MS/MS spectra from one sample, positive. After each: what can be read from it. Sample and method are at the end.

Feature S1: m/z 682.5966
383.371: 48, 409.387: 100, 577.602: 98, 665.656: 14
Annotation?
Composition C41H80NO6+; not identified further. A better scan would help confirm this. RT 1486 s.

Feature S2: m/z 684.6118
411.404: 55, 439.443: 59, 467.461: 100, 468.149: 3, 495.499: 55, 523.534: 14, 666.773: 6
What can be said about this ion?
Ion formula probably C41H82NO6+. A better scan would help confirm this. Much of the strong signal is not assigned to this ion. RT 1516 s.

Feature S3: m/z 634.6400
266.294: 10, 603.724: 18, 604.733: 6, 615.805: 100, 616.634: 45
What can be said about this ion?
Likely inorganic or metal-containing ion. RT 1521 s.

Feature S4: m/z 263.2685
104.992: 5, 132.138: 100 = C7H18NO+
What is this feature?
Ion formula probably C14H35N2O2+. RT 1483 s.

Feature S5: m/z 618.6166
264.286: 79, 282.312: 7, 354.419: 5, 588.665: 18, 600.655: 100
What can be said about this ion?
Likely inorganic or metal-containing ion. RT 1497 s.

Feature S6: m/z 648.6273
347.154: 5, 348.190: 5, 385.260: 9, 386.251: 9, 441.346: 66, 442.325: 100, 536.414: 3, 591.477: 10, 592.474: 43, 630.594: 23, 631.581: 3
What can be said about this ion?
Ion formula probably C42H82NO3+. A better scan would help confirm this. RT 1480 s.

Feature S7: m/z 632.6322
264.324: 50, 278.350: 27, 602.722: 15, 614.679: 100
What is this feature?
Composition C42H82NO2+; not identified further. A better scan would help confirm this. Much of the strong signal is not assigned to this ion. RT 1513 s.

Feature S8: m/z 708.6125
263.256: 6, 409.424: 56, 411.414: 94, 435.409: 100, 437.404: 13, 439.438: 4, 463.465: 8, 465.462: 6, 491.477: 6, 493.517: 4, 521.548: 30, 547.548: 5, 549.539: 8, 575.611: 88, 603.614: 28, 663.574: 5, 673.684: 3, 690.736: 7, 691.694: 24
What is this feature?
Composition C43H82NO6+; not identified further. A better scan would help confirm this. RT 1490 s.

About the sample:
Species: Homo sapiens
Acquired on: LTQ Velos ETD
Sample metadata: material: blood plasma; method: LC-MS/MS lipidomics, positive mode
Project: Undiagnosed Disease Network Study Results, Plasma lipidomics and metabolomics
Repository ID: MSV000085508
